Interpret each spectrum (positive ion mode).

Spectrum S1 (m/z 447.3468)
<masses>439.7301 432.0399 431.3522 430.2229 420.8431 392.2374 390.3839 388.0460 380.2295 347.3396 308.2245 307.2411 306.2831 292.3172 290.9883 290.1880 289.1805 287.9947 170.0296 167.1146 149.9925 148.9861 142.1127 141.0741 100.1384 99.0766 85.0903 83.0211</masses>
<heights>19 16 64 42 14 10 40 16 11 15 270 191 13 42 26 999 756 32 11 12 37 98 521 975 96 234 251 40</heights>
Ion formula probably C28H47O4+. Much of the strong signal is not assigned to this ion. Retention 1913 s.

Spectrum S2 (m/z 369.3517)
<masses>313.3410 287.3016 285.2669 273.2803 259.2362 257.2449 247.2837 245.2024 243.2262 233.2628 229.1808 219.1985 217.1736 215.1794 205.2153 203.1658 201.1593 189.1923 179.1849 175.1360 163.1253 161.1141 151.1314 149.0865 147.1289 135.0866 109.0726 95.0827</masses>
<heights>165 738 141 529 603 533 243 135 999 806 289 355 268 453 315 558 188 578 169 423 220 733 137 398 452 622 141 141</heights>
The ion is C27H45+. A better scan would help confirm this. Much of the strong signal is not assigned to this ion. Retention 1971 s.

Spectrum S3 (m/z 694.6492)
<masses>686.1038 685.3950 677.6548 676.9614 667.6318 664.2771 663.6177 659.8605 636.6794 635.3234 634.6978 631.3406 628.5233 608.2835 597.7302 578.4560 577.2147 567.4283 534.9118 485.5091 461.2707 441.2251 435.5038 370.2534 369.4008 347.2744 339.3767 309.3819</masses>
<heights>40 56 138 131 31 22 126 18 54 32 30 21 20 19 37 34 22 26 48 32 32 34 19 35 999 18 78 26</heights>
Ion formula probably C47H84NO2+. This ion alone may not settle the call. Much of the strong signal is not assigned to this ion. Retention 1780 s.

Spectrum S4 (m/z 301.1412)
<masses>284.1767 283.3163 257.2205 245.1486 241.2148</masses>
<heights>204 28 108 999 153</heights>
Ion formula probably C16H22NaO4+. A better scan would help confirm this. Much of the strong signal is not assigned to this ion. Retention 2035 s.

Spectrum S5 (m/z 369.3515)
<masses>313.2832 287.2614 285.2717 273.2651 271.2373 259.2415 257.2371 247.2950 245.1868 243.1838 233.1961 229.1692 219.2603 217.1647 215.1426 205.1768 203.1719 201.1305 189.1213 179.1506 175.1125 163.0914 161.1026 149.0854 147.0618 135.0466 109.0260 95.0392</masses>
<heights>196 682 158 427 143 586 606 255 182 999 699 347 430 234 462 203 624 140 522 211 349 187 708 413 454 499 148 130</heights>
The ion is C27H45+. A better scan would help confirm this. Much of the strong signal is not assigned to this ion. Retention 1834 s.

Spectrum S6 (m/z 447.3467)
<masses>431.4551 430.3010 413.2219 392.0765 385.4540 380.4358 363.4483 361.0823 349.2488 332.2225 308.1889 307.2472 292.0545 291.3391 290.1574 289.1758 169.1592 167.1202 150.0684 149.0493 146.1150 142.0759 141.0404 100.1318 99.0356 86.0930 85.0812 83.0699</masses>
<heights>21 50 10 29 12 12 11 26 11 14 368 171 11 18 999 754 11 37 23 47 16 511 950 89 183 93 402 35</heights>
Ion formula probably C28H47O4+. Much of the strong signal is not assigned to this ion. Retention 2005 s.

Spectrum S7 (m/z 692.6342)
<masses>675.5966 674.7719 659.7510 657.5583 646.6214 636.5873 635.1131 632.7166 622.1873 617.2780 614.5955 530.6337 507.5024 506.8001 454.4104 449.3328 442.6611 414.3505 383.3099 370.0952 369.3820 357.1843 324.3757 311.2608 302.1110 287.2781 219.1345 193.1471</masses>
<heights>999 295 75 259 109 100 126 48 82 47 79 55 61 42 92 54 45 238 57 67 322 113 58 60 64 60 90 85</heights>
Ion formula probably C47H82NO2+. A better scan would help confirm this. Retention 1748 s.

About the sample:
Sample origin: Homo sapiens
MS platform: LTQ Orbitrap Velos
Material: cultured cells (lipid extract)
Strain: Huh7 cell line
Time: 72 h
Dose: 5 uM
Method: positive ion mode lipidomics, LC-MS/MS
Dataset: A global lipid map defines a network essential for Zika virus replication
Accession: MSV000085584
